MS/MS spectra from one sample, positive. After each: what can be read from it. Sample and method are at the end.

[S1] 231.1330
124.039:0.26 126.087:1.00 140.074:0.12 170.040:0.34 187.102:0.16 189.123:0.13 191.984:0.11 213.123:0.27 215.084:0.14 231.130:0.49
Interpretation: Best ion formula, uncertain: C10H19N2O4+. A better scan would help confirm this. Some main peaks are unassigned, so the spectrum may be mixed. RT 49 s.

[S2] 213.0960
137.018:0.06 139.000:0.03 166.068:0.06 167.077:0.05 168.027:0.15 170.078:0.32 185.101:1.00(C7H13N4O2+) 186.107:0.06 195.111:0.04 213.093:0.29
Interpretation: Best ion formula, uncertain: C8H13N4O3+. A better scan would help confirm this. Estimated probability 0.85. RT 43 s.

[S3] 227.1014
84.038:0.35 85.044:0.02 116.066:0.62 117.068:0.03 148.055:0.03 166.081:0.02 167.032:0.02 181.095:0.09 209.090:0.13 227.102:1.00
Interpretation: The ion is C10H15N2O4+. RT 50 s.

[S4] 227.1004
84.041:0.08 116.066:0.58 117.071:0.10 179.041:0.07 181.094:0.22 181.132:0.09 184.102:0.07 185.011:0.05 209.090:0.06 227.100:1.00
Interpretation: The ion is C10H15N2O4+. A better scan would help confirm this. RT 49 s.

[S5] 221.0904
130.057:0.08 131.065:0.10 157.073:0.14 158.058:0.17(C10H8NO+) 164.036:0.06 175.084:1.00(C10H11N2O+) 176.090:0.09 203.081:0.08(C11H11N2O2+) 204.063:0.11(C11H10NO3+) 221.090:0.94(C11H13N2O3+ (precursor))
Interpretation: [M+H]+ of C11H12N2O3; best candidate, uncertain: Oxindolylalanine, NC(CC1C(=O)Nc2ccccc21)C(=O)O. Estimated probability 0.60. RT 44 s.
Candidates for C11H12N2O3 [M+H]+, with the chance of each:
60% Oxindolylalanine, NC(CC1C(=O)Nc2ccccc21)C(=O)O
4% O=C(O)C1CC2c3ccccc3NOC2N1
4% 2-(3-amino-2-oxo-3,4-dihydro-1H-quinolin-4-yl)acetic acid, NC1C(=O)Nc2ccccc2C1CC(=O)O
3% O=C(O)C1CC2(O)c3ccccc3NC2N1
29% something else

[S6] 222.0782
117.033:0.50(C8H5O+) 128.074:0.09 130.047:0.42 132.040:0.13 158.058:0.24 163.039:0.67 175.084:1.00 176.077:0.13 180.067:0.62(C6H14NO3S+) 204.068:0.15(C8H14NO3S+)
Interpretation: [M+H]+ of C8H15NO4S; best candidate, uncertain: N-Acetyl-S- (3-hydroxypropyl)-cysteine, CC(=O)NC(CSCCCO)C(=O)O. Estimated probability 0.56. RT 46 s.
Candidates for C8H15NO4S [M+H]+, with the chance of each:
56% N-Acetyl-S- (3-hydroxypropyl)-cysteine, CC(=O)NC(CSCCCO)C(=O)O
44% something else

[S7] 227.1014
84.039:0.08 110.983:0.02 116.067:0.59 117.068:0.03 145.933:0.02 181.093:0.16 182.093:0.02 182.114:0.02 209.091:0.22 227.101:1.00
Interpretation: The ion is C10H15N2O4+. A better scan would help confirm this. RT 51 s.

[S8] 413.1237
97.025:0.35 130.045:0.12 136.059:1.00(C4H10NO4+) 200.038:0.15(C8H10NO3S+) 227.096:0.07 254.104:0.07 260.056:0.12 278.066:0.10 411.201:0.08 413.121:0.25(C15H21N6O6S+ (precursor))
Interpretation: Likely formula C15H20N6O6S ([M+H]+, ion C15H21N6O6S+). Class: 5'-deoxyribonucleosides. A better scan would help confirm this. Estimated probability 0.93. RT 52 s.
Candidates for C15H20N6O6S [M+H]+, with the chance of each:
19% CC(=O)NC(CSCC1OC(n2cnc3c(N)ncnc32)C(O)C1O)C(=O)O (in silico)
81% something else

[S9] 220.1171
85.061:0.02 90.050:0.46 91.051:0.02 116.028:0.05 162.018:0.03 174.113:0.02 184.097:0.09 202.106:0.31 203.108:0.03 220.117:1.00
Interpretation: The ion is C9H18NO5+. A better scan would help confirm this. RT 53 s.

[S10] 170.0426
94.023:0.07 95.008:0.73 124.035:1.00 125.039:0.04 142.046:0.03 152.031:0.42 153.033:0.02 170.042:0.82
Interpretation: Losses from the precursor: H2O to 152.031, CH2O2 to 124.035. RT 47 s.

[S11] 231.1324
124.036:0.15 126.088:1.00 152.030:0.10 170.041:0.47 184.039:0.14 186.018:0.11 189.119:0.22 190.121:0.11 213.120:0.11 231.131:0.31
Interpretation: Best ion formula, uncertain: C10H19N2O4+. A better scan would help confirm this. Some main peaks are unassigned, so the spectrum may be mixed. RT 48 s.

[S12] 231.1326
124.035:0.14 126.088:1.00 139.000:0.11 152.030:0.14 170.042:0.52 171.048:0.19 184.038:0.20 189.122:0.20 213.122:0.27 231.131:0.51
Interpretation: Best ion formula, uncertain: C10H19N2O4+. A better scan would help confirm this. Some main peaks are unassigned, so the spectrum may be mixed. RT 46 s.

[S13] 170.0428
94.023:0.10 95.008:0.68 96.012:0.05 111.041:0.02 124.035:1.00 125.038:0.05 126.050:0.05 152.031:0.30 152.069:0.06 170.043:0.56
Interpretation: Best ion formula, uncertain: C7H8NO4+. A better scan would help confirm this. RT 46 s.

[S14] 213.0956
137.021:0.06 138.998:0.09 164.984:0.04 169.068:0.04 170.078:0.14 171.076:0.04(C7H11N2O3+) 185.101:1.00(C7H13N4O2+) 186.105:0.12 189.021:0.05 213.096:0.29(C8H13N4O3+ (precursor))
Interpretation: Best ion formula, uncertain: C8H13N4O3+. A better scan would help confirm this. Estimated probability 0.84. RT 44 s.

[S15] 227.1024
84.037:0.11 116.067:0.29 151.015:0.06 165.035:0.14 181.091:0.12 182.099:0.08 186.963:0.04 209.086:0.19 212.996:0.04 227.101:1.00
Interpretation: The ion is C10H15N2O4+. A better scan would help confirm this. RT 53 s.

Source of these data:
Sample origin: Homo sapiens
Acquired on: maXis
Clinical group: healthy
Material: urine
Study: DrugMetabolism
Keywords: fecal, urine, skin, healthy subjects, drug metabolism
